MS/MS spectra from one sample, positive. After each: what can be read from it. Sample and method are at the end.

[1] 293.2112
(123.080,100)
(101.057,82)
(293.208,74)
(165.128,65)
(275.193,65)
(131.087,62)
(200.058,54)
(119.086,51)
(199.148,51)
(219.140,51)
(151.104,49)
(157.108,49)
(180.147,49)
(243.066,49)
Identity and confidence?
Main product ions: 165.128 C11H17O+, 123.080 C8H11O+. Ion formula probably C18H29O3+. Some main peaks are unassigned, so the spectrum may be mixed. It comes off at 3.4 min.

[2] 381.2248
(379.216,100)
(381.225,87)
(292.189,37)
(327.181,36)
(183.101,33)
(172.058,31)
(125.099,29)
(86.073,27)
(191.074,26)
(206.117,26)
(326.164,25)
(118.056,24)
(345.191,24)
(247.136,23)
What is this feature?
Not annotated. It comes off at 3.4 min.

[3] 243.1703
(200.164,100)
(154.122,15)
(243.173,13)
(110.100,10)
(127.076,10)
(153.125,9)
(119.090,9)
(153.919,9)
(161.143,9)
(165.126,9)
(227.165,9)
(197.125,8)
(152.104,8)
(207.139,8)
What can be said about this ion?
Mass differences fit HNCO to 200.164. Candidate ion formulas, none certain: C12H23N2O3+ 0.78. If right, neutral C12H22N2O3, [M+H]+. It comes off at 3.6 min.

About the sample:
Source: Homo sapiens
Acquired on: maXis
Study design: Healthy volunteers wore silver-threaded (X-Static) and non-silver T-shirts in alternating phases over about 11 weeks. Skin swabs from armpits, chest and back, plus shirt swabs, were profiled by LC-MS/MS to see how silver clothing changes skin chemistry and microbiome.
Sample: clinical group: healthy; time: Week 8; material: skin swab, lower back; method: reverse phase C18, positive ESI, Maxis Impact II
Dataset: Lululemon clothes study
Accession: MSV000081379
